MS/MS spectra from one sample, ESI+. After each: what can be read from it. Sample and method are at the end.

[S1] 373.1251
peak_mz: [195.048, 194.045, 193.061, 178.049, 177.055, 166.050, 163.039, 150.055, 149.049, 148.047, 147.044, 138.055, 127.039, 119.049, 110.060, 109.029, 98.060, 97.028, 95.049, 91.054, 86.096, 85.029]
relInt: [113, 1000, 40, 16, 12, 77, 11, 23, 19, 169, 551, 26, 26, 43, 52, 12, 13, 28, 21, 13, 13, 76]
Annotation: Ranked ion formulas (unconfirmed): C16H25N2O4S2+ (97% of fragment height); C15H21N2O9+ (88% of fragment height). Top candidate: [M+H]+ of C16H24N2O4S2. If C16H25N2O4S2+: peaks explained: 194.045 C9H8NO4+, 166.050 C8H8NO3+, 147.044 C9H7O2+, 119.049 C8H7O+, 110.060 C6H8NO+, 85.029 C4H5O2+. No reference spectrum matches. Elutes at 1.9 min.

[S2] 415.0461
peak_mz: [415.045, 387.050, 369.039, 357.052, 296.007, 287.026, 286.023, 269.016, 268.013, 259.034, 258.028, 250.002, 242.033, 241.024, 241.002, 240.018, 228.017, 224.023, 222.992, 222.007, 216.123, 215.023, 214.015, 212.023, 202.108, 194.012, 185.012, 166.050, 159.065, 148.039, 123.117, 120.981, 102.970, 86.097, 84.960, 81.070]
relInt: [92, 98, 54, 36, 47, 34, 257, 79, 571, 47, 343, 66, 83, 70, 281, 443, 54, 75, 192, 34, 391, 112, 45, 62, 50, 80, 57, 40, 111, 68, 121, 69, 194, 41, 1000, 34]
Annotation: By mass alone: 159.065 C7H11O4+, 123.117 C9H15+. No formula scored well. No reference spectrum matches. Elutes at 2.2 min.

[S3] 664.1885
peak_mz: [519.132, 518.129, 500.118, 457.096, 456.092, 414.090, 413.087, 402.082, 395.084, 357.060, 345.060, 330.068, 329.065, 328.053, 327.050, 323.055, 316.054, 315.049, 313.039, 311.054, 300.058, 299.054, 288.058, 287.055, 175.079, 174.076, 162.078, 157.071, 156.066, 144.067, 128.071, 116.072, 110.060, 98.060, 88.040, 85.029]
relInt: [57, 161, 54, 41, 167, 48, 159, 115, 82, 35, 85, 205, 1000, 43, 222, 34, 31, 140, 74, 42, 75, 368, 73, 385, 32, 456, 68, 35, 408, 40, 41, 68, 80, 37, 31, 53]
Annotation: Ion C30H34NO16+, likely [M+H]+ of C30H33NO16; structure open. Elutes at 2.2 min.
Annotated peaks: m/z 85.029 C4H5O2+ | m/z 110.060 C6H8NO+ | m/z 128.071 C6H10NO2+ | m/z 156.066 C7H10NO3+ | m/z 174.076 C7H12NO4+ | m/z 287.055 C15H11O6+ | m/z 299.054 C16H11O6+ | m/z 311.054 C17H11O6+ | m/z 315.049 C16H11O7+ | m/z 327.050 C17H11O7+ | m/z 329.065 C17H13O7+ | m/z 345.060 C17H13O8+ | m/z 402.082 C19H16NO9+ | m/z 413.087 C21H17O9+ | m/z 456.092 C22H18NO10+ | m/z 500.118 C24H22NO11+ | m/z 518.129 C24H24NO12+

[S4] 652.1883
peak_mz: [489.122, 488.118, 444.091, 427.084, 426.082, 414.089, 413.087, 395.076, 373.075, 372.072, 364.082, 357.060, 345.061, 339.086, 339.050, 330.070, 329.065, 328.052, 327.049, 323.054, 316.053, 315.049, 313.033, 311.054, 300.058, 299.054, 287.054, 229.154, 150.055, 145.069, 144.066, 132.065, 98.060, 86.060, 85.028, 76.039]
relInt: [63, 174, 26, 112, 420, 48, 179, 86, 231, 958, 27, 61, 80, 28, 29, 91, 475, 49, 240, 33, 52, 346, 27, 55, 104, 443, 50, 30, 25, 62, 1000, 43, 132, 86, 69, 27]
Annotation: Best ion formula, uncertain: C29H34NO16+. This ion alone may not settle the call. Elutes at 2.3 min.
Annotated peaks: m/z 85.028 C4H5O2+ | m/z 86.060 C4H8NO+ | m/z 98.060 C5H8NO+ | m/z 132.065 C5H10NO3+ | m/z 144.066 C6H10NO3+ | m/z 287.054 C15H11O6+ | m/z 299.054 C16H11O6+ | m/z 315.049 C16H11O7+ | m/z 327.049 C17H11O7+ | m/z 329.065 C17H13O7+ | m/z 345.061 C17H13O8+ | m/z 357.060 C18H13O8+ | m/z 372.072 C18H14NO8+ | m/z 395.076 C21H15O8+ | m/z 413.087 C21H17O9+ | m/z 426.082 C21H16NO9+ | m/z 488.118 C23H22NO11+

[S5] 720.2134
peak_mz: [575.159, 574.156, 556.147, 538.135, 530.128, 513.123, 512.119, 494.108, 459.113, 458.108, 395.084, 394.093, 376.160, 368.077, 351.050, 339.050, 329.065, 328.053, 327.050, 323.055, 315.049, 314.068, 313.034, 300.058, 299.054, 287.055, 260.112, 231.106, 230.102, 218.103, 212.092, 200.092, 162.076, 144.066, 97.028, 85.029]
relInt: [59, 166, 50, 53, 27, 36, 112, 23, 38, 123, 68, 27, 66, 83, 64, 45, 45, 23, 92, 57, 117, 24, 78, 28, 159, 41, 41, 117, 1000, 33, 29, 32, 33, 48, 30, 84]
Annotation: Best ion formula, uncertain: C33H38NO17+. This ion alone may not settle the call. Elutes at 2.3 min.
Annotated peaks: m/z 85.029 C4H5O2+ | m/z 144.066 C6H10NO3+ | m/z 230.102 C10H16NO5+ | m/z 260.112 C11H18NO6+ | m/z 287.055 C15H11O6+ | m/z 299.054 C16H11O6+ | m/z 313.034 C16H9O7+ | m/z 315.049 C16H11O7+ | m/z 323.055 C18H11O6+ | m/z 327.050 C17H11O7+ | m/z 329.065 C17H13O7+ | m/z 339.050 C18H11O7+ | m/z 351.050 C19H11O7+ | m/z 368.077 C19H14NO7+ | m/z 376.160 C16H26NO9+ | m/z 458.108 C22H20NO10+ | m/z 512.119 C25H22NO11+ | m/z 538.135 C27H24NO11+ | m/z 556.147 C27H26NO12+ | m/z 574.156 C27H28NO13+

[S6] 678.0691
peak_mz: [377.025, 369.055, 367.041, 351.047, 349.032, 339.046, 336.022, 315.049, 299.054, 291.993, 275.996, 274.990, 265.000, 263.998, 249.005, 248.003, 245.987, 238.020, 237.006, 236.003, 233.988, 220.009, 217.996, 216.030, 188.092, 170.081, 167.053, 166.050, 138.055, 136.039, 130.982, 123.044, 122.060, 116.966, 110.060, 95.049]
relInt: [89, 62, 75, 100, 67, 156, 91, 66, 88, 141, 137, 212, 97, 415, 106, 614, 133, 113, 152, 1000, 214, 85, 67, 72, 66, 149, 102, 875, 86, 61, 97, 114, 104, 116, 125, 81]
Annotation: By mass alone: 170.081 C8H12NO3+, 138.055 C7H8NO2+, 123.044 C7H7O2+, 122.060 C7H8NO+, 110.060 C6H8NO+, 95.049 C6H7O+. No formula scored well. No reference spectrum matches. Elutes at 2.2 min.

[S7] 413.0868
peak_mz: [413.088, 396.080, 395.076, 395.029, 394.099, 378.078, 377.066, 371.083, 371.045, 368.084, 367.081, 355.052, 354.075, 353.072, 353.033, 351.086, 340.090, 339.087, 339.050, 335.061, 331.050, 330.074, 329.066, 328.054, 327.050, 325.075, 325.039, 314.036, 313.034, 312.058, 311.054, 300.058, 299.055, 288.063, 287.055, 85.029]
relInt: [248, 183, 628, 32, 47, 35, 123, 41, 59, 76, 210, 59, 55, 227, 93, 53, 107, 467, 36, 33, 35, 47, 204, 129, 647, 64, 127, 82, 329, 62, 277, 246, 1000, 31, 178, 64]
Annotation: Ion C21H17O9+, likely [M+H]+ of C21H16O9; structure open. Elutes at 2.3 min.
Annotated peaks: m/z 85.029 C4H5O2+ | m/z 287.055 C15H11O6+ | m/z 299.055 C16H11O6+ | m/z 311.054 C17H11O6+ | m/z 313.034 C16H9O7+ | m/z 327.050 C17H11O7+ loss of C4H6O2 | m/z 329.066 C17H13O7+ loss of C4H4O2 | m/z 339.087 C19H15O6+ loss of C2H2O3 | m/z 351.086 C20H15O6+ loss of CH2O3 | m/z 367.081 C20H15O7+ loss of CH2O2 | m/z 377.066 C21H13O7+ loss of 2 H2O | m/z 395.076 C21H15O8+ loss of H2O | m/z 413.088 precursor

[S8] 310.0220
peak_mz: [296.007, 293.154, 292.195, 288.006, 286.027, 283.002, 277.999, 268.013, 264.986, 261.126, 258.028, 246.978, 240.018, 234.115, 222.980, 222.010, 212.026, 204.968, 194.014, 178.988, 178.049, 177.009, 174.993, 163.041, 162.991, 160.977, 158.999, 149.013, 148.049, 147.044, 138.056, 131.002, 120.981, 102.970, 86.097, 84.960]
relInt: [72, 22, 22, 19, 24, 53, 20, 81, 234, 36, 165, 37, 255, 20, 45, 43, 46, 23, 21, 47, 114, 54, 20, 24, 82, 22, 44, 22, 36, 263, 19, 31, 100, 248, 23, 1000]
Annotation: Likely calcium adduct ion: CaC9H10N4O6+. Elutes at 1.9 min.

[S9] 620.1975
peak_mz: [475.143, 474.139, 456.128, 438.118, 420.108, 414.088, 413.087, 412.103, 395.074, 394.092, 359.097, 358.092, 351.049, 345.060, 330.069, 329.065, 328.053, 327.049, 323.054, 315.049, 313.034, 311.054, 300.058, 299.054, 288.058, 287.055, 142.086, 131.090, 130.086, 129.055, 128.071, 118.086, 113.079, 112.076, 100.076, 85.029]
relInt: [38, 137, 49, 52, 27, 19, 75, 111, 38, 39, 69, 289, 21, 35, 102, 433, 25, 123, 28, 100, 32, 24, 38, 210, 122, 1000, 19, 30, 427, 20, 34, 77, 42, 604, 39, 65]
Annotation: Ion C29H34NO14+, likely [M+H]+ of C29H33NO14; structure open. This scan alone may not settle the call. Elutes at 2.2 min.
Annotated peaks: m/z 85.029 C4H5O2+ | m/z 112.076 C6H10NO+ | m/z 118.086 C5H12NO2+ | m/z 130.086 C6H12NO2+ | m/z 287.055 C15H11O6+ | m/z 299.054 C16H11O6+ | m/z 315.049 C16H11O7+ | m/z 327.049 C17H11O7+ | m/z 329.065 C17H13O7+ | m/z 358.092 C18H16NO7+ | m/z 412.103 C21H18NO8+ | m/z 413.087 C21H17O9+ | m/z 438.118 C23H20NO8+ | m/z 456.128 C23H22NO9+ | m/z 474.139 C23H24NO10+

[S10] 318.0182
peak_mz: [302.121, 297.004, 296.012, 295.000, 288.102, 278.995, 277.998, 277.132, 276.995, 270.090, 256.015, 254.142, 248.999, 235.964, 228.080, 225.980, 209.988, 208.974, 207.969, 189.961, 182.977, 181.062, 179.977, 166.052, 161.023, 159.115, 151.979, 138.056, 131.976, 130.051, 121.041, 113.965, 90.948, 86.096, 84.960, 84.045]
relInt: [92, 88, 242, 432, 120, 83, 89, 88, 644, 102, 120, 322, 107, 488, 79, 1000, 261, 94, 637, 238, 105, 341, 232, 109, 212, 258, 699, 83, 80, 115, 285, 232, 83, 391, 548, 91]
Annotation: Likely iron adduct ion: FeC12H12N3O4+. Elutes at 1.8 min.

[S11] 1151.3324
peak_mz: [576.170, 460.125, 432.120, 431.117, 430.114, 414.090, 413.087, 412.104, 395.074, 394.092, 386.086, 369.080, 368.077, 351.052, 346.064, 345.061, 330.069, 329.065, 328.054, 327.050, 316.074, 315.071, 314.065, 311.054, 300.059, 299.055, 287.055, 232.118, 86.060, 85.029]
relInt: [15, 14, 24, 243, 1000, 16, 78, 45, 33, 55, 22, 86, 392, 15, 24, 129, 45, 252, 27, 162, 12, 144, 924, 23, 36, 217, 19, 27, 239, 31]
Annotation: Best ion formula, uncertain: C54H59N2O26+. This ion alone may not settle the call. Elutes at 2.3 min.
Annotated peaks: m/z 86.060 C4H8NO+ | m/z 299.055 C16H11O6+ | m/z 314.065 C16H12NO6+ | m/z 327.050 C17H11O7+ | m/z 329.065 C17H13O7+ | m/z 345.061 C17H13O8+ | m/z 368.077 C19H14NO7+ | m/z 394.092 C21H16NO7+ | m/z 412.104 C21H18NO8+ | m/z 413.087 C21H17O9+ | m/z 430.114 C21H20NO9+

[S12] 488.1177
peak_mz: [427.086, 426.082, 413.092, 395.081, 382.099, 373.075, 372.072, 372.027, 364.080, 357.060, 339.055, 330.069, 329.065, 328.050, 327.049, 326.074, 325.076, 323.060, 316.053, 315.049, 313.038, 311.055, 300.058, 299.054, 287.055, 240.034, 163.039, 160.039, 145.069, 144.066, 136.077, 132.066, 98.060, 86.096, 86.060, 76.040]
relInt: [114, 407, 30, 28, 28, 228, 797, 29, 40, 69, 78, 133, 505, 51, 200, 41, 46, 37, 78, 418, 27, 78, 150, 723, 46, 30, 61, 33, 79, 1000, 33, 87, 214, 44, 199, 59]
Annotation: By mass alone: 144.066 C6H10NO3+, 132.066 C5H10NO3+, 98.060 C5H8NO+, 86.060 C4H8NO+, 76.040 C2H6NO2+. No formula scored well. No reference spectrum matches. Elutes at 2.3 min.

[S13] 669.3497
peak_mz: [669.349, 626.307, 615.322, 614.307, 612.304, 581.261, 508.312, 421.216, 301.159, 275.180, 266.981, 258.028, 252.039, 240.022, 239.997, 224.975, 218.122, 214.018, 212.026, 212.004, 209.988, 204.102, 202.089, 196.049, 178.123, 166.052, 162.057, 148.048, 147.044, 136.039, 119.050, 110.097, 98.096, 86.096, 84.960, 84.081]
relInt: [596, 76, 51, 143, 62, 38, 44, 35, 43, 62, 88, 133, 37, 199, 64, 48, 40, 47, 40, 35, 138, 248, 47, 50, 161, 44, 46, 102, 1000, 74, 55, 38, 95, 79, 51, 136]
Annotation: By mass alone: 98.096 C6H12N+, 86.096 C5H12N+, 84.081 C5H10N+. No formula scored well. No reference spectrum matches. Elutes at 2.1 min.

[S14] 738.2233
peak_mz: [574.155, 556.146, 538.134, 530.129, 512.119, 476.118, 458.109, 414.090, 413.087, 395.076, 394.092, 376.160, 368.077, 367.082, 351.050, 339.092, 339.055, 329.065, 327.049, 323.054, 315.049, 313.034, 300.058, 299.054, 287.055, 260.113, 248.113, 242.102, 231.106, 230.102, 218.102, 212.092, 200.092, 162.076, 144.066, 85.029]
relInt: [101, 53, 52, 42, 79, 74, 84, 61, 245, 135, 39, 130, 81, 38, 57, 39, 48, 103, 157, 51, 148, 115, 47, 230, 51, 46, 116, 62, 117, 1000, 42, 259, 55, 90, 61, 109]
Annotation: Ion C33H40NO18+, likely [M+H]+ of C33H39NO18; structure open. Elutes at 2.2 min.
Annotated peaks: m/z 85.029 C4H5O2+ | m/z 144.066 C6H10NO3+ | m/z 162.076 C6H12NO4+ | m/z 200.092 C9H14NO4+ | m/z 212.092 C10H14NO4+ | m/z 218.102 C9H16NO5+ | m/z 230.102 C10H16NO5+ | m/z 242.102 C11H16NO5+ | m/z 248.113 C10H18NO6+ | m/z 260.113 C11H18NO6+ | m/z 287.055 C15H11O6+ | m/z 299.054 C16H11O6+ | m/z 313.034 C16H9O7+ | m/z 323.054 C18H11O6+ | m/z 327.049 C17H11O7+ | m/z 329.065 C17H13O7+ | m/z 339.055 C11H15O12+ | m/z 351.050 C19H11O7+ | m/z 368.077 C19H14NO7+ | m/z 376.160 C16H26NO9+ | m/z 395.076 C21H15O8+ | m/z 413.087 C21H17O9+ | m/z 458.109 C22H20NO10+ | m/z 476.118 C22H22NO11+ | m/z 512.119 C25H22NO11+ | m/z 530.129 C25H24NO12+ | m/z 556.146 C27H26NO12+ | m/z 574.155 C27H28NO13+

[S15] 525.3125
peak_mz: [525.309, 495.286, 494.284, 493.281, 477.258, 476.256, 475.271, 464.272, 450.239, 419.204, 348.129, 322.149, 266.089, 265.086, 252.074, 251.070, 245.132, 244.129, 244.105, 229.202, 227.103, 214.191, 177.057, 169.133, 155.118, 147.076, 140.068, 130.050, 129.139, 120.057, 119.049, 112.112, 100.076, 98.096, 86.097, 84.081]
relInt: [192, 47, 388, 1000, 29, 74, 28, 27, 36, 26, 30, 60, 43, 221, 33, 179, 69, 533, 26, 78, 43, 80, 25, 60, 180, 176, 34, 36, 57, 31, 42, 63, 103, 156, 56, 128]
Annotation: By mass alone: 169.133 C9H17N2O+, 155.118 C8H15N2O+, 147.076 C5H11N2O3+, 129.139 C7H17N2+, 112.112 C7H14N+, 100.076 C5H10NO+, 98.096 C6H12N+, 84.081 C5H10N+. No formula scored well. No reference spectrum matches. Elutes at 2.0 min.

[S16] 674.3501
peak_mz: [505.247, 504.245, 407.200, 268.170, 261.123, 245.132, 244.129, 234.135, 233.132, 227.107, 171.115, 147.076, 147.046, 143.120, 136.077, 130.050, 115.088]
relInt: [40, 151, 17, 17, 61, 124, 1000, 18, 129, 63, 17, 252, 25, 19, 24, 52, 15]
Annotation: Tentatively CC(N)C(=O)NC(C(=O)N1CCCC1C(=O)NC(Cc1ccc(O)cc1)C(=O)N1CCCC1C(=O)NC(CCC(N)=O)C(=O)O)C(C)C or a related isomer (C32H47N7O9, [M+H]+). Elutes at 1.9 min.
Candidates for C32H47N7O9 [M+H]+, with the chance of each: CC(N)C(=O)NC(C(=O)N1CCCC1C(=O)NC(Cc1ccc(O)cc1)C(=O)N1CCCC1C(=O)NC(CCC(N)=O)C(=O)O)C(C)C (51%) | not listed (49%)
Annotated peaks: m/z 130.050 C5H8NO3+ | m/z 147.076 C5H11N2O3+ | m/z 227.107 C15H15O2+ | m/z 233.132 C18H17+ | m/z 244.129 C10H18N3O4+ | m/z 261.123 C14H17N2O3+ | m/z 504.245 C24H34N5O7+

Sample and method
Sample origin: Zea mays
Acquired on: Q-Exactive
Preparation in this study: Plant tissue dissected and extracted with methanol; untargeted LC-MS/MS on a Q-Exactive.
Sample metadata: extract: methanol; material: corn plant tissue; treatment: untreated control
Project: Corn-Bacillus Interaction V
Repository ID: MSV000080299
